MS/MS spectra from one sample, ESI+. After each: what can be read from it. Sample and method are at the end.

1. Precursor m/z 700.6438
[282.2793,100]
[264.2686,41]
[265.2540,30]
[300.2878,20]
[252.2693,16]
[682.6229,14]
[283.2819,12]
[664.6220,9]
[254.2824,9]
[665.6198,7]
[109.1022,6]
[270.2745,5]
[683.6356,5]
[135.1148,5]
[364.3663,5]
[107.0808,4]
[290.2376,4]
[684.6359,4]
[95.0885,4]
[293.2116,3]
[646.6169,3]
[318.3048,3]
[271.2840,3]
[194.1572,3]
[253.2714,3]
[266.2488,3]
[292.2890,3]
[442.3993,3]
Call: Ion C42H86NO6+, likely [M+H]+ of C42H85NO6; structure open. Confidence 0.83. Elutes at 694 s.
Fragment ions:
  664.6220 = C42H82NO4+ loss of 2 H2O
  282.2793 = C18H36NO+
  264.2686 = C18H34N+
  252.2693 = C17H34N+

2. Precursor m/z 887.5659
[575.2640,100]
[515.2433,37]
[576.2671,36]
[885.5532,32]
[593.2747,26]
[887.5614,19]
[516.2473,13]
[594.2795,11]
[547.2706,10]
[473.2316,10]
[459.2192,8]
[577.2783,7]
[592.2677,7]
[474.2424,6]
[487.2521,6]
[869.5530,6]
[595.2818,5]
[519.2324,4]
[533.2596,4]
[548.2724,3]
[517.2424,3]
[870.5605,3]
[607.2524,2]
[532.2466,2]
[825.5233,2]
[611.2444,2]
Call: Tentative composition C55H75N4O6+. This scan alone may not settle the call. Confidence 0.79. Elutes at 665 s.
Fragment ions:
  887.5614 = C55H75N4O6+ precursor
  869.5530 = C55H73N4O5+ loss of H2O
  593.2747 = C35H37N4O5+
  592.2677 = C37H38NO6+
  577.2783 = C35H37N4O4+
  575.2640 = C35H35N4O4+
  547.2706 = C34H35N4O3+
  487.2521 = C25H35N4O6+
  474.2424 = C33H32NO2+

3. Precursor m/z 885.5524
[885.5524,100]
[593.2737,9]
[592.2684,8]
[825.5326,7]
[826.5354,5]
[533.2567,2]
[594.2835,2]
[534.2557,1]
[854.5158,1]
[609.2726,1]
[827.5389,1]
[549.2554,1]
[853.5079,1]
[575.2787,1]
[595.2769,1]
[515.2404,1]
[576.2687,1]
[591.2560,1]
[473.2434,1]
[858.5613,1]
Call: Tentative composition C55H73N4O6+. This scan alone may not settle the call. Confidence 0.83. Elutes at 649 s.
Fragment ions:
  885.5524 = C55H73N4O6+ precursor
  825.5326 = C53H69N4O4+ loss of C2H4O2
  609.2726 = C35H37N4O6+
  594.2835 = C37H40NO6+
  593.2737 = C35H37N4O5+
  592.2684 = C37H38NO6+
  575.2787 = C38H39O5+
  534.2557 = C39H34O2+•
  533.2567 = C33H33N4O3+
  515.2404 = C32H35O6+
  473.2434 = C29H33N2O4+

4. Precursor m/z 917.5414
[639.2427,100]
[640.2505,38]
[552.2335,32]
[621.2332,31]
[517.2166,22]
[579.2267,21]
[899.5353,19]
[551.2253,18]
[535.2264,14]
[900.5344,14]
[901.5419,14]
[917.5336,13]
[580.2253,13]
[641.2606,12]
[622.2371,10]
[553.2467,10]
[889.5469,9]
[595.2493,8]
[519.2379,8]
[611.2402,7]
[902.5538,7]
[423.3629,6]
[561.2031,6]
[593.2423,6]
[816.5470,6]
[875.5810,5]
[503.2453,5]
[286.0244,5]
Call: Tentative composition C55H73N4O8+. Confidence 0.59. Elutes at 659 s.
Fragment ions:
  917.5336 = C55H73N4O8+ precursor
  900.5344 = C55H72N4O7+•
  899.5353 = C55H71N4O7+ loss of H2O
  889.5469 = C54H73N4O7+ loss of CO
  641.2606 = C35H37N4O8+
  640.2505 = C35H36N4O8+•
  639.2427 = C35H35N4O8+
  621.2332 = C35H33N4O7+
  611.2402 = C35H35N2O8+
  579.2267 = C35H33NO7+•
  561.2031 = C34H29N2O6+
  552.2335 = C29H34N3O8+
  551.2253 = C29H33N3O8+•
  423.3629 = C30H47O+

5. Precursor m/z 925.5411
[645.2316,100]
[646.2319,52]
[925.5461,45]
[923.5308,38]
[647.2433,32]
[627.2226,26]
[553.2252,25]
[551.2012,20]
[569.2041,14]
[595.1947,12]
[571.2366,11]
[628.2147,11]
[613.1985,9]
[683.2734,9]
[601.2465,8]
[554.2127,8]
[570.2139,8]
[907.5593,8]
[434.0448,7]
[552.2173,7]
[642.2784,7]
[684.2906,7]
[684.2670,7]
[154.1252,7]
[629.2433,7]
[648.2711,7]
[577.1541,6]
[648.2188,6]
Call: Ion C55H74N4NaO7+, likely [M+Na]+ of C55H74N4O7; structure open. This ion alone may not settle the call. Confidence 0.70. Elutes at 667 s.
Fragment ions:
  925.5461 = C55H74N4NaO7+ precursor
  684.2906 = C41H43NNaO7+
  684.2670 = C39H39N3NaO7+
  683.2734 = C40H40N2NaO7+
  648.2711 = C38H38N3O7+
  645.2316 = C35H34N4NaO7+
  628.2147 = C36H33N2NaO7+•
  627.2226 = C35H32N4NaO6+
  601.2465 = C36H33N4O5+
  571.2366 = C37H33NO5+•
  554.2127 = C31H33NNaO7+
  551.2012 = C32H32NaO7+

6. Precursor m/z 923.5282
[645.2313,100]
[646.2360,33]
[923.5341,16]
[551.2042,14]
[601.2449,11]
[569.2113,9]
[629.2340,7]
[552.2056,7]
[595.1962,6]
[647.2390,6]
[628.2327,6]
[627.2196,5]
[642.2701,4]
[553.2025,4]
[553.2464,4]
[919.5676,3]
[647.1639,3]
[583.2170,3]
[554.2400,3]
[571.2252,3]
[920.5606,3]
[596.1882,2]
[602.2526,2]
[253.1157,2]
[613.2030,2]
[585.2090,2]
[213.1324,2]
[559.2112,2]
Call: Ion C55H72N4NaO7+, likely [M+Na]+ of C55H72N4O7; structure open. This scan alone may not settle the call. Confidence 0.72. Elutes at 668 s.
Fragment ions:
  923.5341 = C55H72N4NaO7+ precursor
  629.2340 = C35H34N4NaO6+
  627.2196 = C35H32N4NaO6+
  601.2449 = C36H33N4O5+
  595.1962 = C34H28N4NaO5+

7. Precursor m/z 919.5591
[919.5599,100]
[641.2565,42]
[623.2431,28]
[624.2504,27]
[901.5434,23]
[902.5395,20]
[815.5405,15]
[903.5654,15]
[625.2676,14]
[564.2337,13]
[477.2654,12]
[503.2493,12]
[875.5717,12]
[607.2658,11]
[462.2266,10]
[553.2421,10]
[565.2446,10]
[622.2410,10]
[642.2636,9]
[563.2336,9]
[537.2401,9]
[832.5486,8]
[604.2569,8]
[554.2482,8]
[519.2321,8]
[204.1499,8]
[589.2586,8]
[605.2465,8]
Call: Ion C55H75N4O8+, likely [M+H]+ of C55H74N4O8; structure open. This scan alone may not settle the call. Confidence 0.74. Elutes at 664 s.
Ranked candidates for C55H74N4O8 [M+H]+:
  C=CC1=C(C)C2=NC1=CC1=NC(=C(CC)C1=CO)C=C1N=C(C(C(=O)O)=C1C)C(C(O)(O)C(C)=O)=C1NC(=C2)C(C)C1CCC(=O)OCC=C(C)CCCC(C)CCCC(C)CCCC(C)C: 0.22
  CCc1c(C=O)c2cc3[nH]c(cc4nc(c5c6nc(cc1[nH]2)C(C)=C6C(=O)C5C(=O)OC)C(CCC(=O)OCC=C(C)CCCC(C)CCCC(C)CCCC(C)C)C4C)c(C)c3C(O)CO (in silico): 0.03
  something else: 0.75
Fragment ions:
  919.5599 = C55H75N4O8+ precursor
  901.5434 = C55H73N4O7+ loss of H2O
  875.5717 = C54H75N4O6+ loss of CO2
  625.2676 = C35H37N4O7+
  622.2410 = C37H36NO8+
  607.2658 = C38H39O7+
  604.2569 = C37H36N2O6+•
  589.2586 = C38H37O6+
  565.2446 = C33H33N4O5+
  564.2337 = C30H34N3O8+
  554.2482 = C29H36N3O8+
  553.2421 = C32H33N4O5+
  537.2401 = C33H33N2O5+
  462.2266 = C28H32NO5+
  204.1499 = C12H18N3+

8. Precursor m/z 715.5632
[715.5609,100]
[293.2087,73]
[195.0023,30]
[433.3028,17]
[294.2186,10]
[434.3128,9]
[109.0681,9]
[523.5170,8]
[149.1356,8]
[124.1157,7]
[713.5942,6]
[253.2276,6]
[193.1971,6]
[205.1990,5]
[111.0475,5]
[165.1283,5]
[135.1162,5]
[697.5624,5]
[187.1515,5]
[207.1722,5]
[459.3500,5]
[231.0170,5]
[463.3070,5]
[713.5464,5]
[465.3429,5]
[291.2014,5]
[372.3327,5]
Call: Tentative composition C46H76NaO4+. Confidence 0.60. Elutes at 656 s.
Fragment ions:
  715.5609 = C46H76NaO4+ precursor
  294.2186 = C18H30O3+•
  293.2087 = C16H30NaO3+
  207.1722 = C12H24NaO+
  135.1162 = C10H15+

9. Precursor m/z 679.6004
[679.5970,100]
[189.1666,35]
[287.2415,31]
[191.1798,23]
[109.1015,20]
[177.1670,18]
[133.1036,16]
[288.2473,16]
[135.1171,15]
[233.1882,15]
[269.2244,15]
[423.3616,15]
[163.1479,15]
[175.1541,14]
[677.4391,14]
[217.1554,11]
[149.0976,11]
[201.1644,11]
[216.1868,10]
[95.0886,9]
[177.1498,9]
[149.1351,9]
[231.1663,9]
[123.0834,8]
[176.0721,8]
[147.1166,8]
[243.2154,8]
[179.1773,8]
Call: By mass alone: 163.1479 C12H19+, 147.1166 C11H15+, 135.1171 C10H15+, 109.1015 C8H13+. Elutes at 641 s.

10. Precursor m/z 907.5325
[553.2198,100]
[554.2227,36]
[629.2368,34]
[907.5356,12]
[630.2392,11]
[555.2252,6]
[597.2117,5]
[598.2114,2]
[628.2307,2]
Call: Tentative composition C55H72N4NaO6+. Confidence 0.51. Elutes at 686 s.
Ranked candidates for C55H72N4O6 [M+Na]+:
  Pheophytin-b, C=Cc1c(C)c2cc3nc(c4c5[nH]c(cc6nc(cc1[nH]2)C(C=O)=C6CC)c(C)c5C(=O)C4C(=O)OC)C(CCC(=O)OCC=C(C)CCCC(C)CCCC(C)CCCC(C)C)C3C: 0.13
  something else: 0.87
Fragment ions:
  907.5356 = C55H72N4NaO6+ precursor
  597.2117 = C34H30N4NaO5+
  553.2198 = C33H30N4NaO3+

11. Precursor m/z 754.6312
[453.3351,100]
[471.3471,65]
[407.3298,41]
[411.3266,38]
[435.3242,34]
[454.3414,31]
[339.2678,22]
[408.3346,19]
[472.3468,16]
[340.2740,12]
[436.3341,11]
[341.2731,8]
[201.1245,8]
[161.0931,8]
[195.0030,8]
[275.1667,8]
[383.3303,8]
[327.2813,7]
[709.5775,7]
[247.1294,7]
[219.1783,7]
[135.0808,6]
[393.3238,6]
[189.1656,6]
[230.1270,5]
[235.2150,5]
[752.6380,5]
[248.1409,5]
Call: Ion C48H84NO5+, likely [M+NH4]+ of C48H80O5; structure open. Confidence 0.78. Elutes at 657 s.
Ranked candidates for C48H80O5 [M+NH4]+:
  CCCCCCCCCCCCCCCCCC(=O)OC1CCC2(C)C(CCC3(C)C2C(=O)C=C2C4CC(C)(C(=O)O)CCC4(C)CCC23C)C1(C)C: 0.23
  something else: 0.77
Fragment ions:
  709.5775 = C46H77O5+ loss of C2H7N
  471.3471 = C30H47O4+
  453.3351 = C30H45O3+
  436.3341 = C30H44O2+•
  411.3266 = C28H43O2+
  407.3298 = C29H43O+
  383.3303 = C27H43O+
  340.2740 = C24H36O+•
  339.2678 = C24H35O+
  135.0808 = C9H11O+

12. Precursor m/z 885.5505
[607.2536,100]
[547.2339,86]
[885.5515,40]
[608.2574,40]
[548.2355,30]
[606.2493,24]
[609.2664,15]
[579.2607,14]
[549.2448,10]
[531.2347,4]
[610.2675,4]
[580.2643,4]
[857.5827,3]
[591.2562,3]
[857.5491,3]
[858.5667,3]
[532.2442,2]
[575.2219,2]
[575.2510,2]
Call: Ion C55H73N4O6+, likely [M+H]+ of C55H72N4O6; structure open. Confidence 0.90. Elutes at 687 s.
Ranked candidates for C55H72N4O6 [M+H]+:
  C=CC1=C(C)C2=NC1=CC1=NC(=C(CC)C1=CO)C=c1[nH]c3c(c1C)C(=O)C(C(=O)OC)C=3C1=NC(=C2)C(C)C1CCC(=O)OCC=C(C)CCCC(C)CCCC(C)CCCC(C)C: 0.30
  C=CC1=C(C)C2=NC1=CC1=NC(=CC3=NC4=C(C5=NC(=C2)C(C)C5CCC(=O)OCC=C(C)CCCC(C)CCCC(C)CCCC(C)C)C(O)(C(=O)OC)C(=O)C4=C3C)C(CC)=C1C: 0.07
  C=CC1=C2C=C3N=C(C=c4[nH]c5c(c4C)C(=O)C(C(=O)OC)C=5C4=NC(=CC(=N2)C1=CO)C(C)C4CCC(=O)OCC=C(C)CCCC(C)CCCC(C)CCCC(C)C)C(CC)=C3C: 0.04
  something else: 0.59
Fragment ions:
  885.5515 = C55H73N4O6+ precursor
  607.2536 = C35H35N4O6+
  606.2493 = C35H34N4O6+•
  579.2607 = C34H35N4O5+
  547.2339 = C33H31N4O4+

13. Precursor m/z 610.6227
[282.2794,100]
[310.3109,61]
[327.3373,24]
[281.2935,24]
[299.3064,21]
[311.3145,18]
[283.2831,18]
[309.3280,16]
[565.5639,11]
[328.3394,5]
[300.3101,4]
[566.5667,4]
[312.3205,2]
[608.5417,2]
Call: Losses from the precursor: C2H7N to 565.5639. Formula candidates: C38H80N3O2+ (score 0.45, explains 59%). Elutes at 688 s.

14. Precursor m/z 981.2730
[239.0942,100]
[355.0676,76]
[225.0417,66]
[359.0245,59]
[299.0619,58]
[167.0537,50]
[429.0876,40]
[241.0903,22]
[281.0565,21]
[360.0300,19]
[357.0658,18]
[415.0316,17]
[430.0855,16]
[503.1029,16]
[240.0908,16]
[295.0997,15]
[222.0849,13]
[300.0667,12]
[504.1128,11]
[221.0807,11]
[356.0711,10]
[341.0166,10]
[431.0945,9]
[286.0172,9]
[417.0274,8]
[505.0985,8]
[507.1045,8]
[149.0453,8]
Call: Reads as siloxane background ion. Confidence 0.95. Elutes at 660 s.

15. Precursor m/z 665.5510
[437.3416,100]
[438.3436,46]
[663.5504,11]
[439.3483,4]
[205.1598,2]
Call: Ion formula C44H73O4+; adduct and structure open. This scan alone may not settle the call. Confidence 0.94. Elutes at 663 s.
Fragment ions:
  437.3416 = C30H45O2+

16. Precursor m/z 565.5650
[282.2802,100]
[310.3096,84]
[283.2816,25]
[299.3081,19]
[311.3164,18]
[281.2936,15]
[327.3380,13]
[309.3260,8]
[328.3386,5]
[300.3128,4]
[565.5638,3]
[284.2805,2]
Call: Likely N-[2-(hexadecanoylamino)ethyl]octadecanamide, CCCCCCCCCCCCCCCCCC(=O)NCCNC(=O)CCCCCCCCCCCCCCC or a close isomer (C36H72N2O2, [M+H]+). Confidence 0.73. Elutes at 689 s.
Ranked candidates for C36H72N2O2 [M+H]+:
  N-[2-(hexadecanoylamino)ethyl]octadecanamide, CCCCCCCCCCCCCCCCCC(=O)NCCNC(=O)CCCCCCCCCCCCCCC: 0.73
  something else: 0.27
Fragment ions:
  565.5638 = C36H73N2O2+ precursor
  327.3380 = C20H43N2O+
  310.3096 = C20H40NO+
  309.3260 = C20H41N2+
  282.2802 = C18H36NO+
  281.2936 = C18H37N2+

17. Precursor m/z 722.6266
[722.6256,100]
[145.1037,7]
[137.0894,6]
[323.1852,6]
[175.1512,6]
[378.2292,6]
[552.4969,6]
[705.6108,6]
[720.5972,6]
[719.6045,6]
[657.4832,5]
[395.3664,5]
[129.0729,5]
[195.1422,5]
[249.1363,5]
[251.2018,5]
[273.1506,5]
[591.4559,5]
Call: Ion formula C42H85NNaO6+; adduct and structure open. This ion alone may not settle the call. Elutes at 692 s.

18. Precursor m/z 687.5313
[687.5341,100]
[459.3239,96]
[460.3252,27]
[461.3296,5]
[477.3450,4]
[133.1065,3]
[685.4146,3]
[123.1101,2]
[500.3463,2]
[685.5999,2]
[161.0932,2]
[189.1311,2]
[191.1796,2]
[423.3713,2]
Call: Ion C44H72NaO4+, likely [M+Na]+ of C44H72O4; structure open. This ion alone may not settle the call. Confidence 0.73. Elutes at 663 s.
Fragment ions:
  687.5341 = C44H72NaO4+ precursor
  459.3239 = C30H44NaO2+

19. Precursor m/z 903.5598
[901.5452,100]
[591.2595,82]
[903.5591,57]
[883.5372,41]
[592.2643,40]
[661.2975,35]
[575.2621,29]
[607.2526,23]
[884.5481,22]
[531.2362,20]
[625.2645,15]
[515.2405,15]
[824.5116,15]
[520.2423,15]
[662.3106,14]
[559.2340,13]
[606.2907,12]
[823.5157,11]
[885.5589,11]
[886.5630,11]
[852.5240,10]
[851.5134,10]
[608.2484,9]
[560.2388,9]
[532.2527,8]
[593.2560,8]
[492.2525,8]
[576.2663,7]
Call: Ion C55H75N4O7+, likely [M+H]+ of C55H74N4O7; structure open. This scan alone may not settle the call. Confidence 0.76. Elutes at 654 s.
Fragment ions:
  903.5591 = C55H75N4O7+ precursor
  886.5630 = C55H74N4O6+•
  884.5481 = C55H72N4O6+•
  851.5134 = C54H67N4O5+ loss of CH8O2
  823.5157 = C53H67N4O4+ loss of C2H8O3
  662.3106 = C41H44NO7+
  625.2645 = C35H37N4O7+
  607.2526 = C35H35N4O6+
  593.2560 = C37H37O7+
  591.2595 = C35H35N4O5+
  560.2388 = C31H34N3O7+
  559.2340 = C34H31N4O4+
  520.2423 = C29H34N3O6+
  515.2405 = C32H35O6+
  492.2525 = C33H34NO3+

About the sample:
Organism or sample type: Atta texana
Instrument: maXis
Setting: trash location TB
Extract: dichloromethane-methanol (2:1)
Material: ant trash material
Method: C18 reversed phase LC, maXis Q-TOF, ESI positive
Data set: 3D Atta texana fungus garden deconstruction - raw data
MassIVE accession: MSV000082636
